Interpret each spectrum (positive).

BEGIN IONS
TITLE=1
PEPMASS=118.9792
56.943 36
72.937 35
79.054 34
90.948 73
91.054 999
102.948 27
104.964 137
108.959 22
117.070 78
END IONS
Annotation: No formula scored well. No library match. It comes off at 11.2 min.

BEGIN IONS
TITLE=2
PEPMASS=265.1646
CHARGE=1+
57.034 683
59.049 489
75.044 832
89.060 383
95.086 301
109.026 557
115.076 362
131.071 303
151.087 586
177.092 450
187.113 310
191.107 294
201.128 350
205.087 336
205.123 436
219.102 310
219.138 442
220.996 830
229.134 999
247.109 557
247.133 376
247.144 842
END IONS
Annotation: By mass alone: 151.087 C8H11N2O+, 131.071 C6H11O3+, 115.076 C6H11O2+, 89.060 C4H9O2+, 75.044 C3H7O2+, 59.049 C3H7O+, 57.034 C3H5O+. Often a marker: 89.060 (polyethylene glycol unit); isomers are possible. No formula scored well. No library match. It comes off at 11.2 min.

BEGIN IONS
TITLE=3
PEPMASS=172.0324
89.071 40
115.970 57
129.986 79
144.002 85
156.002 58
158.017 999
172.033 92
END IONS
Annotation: Reads as metal adduct ion. Estimated probability 0.56. It comes off at 11.2 min.

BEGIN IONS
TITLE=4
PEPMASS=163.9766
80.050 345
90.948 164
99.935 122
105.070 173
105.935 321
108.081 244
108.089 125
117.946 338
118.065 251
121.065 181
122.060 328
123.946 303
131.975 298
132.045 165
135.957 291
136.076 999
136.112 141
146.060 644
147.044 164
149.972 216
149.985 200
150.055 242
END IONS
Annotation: Reads as inorganic or metal-containing ion. This scan alone may not settle the call. Estimated probability 0.78. It comes off at 11.1 min.

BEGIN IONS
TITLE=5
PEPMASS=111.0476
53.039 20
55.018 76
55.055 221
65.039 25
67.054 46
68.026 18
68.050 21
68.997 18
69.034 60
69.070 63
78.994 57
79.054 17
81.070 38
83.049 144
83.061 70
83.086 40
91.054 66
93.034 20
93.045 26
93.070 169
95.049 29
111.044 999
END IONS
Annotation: No formula scored well. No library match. It comes off at 11.2 min.

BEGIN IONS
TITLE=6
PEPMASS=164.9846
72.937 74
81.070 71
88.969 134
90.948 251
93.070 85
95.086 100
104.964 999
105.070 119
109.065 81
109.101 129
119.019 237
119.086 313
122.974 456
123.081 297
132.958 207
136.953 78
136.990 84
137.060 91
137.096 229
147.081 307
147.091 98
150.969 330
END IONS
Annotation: Probably not a sample metabolite as such: iron adduct ion, FeC3H9O4+. Estimated probability 0.97. It comes off at 11.1 min.

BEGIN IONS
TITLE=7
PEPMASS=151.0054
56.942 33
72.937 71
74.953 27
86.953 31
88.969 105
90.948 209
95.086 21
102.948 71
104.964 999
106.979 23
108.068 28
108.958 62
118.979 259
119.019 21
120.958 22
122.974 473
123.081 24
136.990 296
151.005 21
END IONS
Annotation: Reads as inorganic or metal-containing ion. Estimated probability 0.80. It comes off at 11.2 min.

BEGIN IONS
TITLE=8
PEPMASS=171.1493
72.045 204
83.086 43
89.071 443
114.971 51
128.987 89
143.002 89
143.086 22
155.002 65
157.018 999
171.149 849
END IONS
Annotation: Tentative composition C9H19N2O+. It comes off at 11.1 min.

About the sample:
Mass spectrometer: Q Exactive HF
Study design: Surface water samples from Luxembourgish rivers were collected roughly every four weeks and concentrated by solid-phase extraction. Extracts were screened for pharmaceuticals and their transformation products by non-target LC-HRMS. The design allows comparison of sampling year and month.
Material: river surface water
Setting: river, Luxembourg monitoring
Method: LC-HRMS Q Exactive HF, positive mode
Extract: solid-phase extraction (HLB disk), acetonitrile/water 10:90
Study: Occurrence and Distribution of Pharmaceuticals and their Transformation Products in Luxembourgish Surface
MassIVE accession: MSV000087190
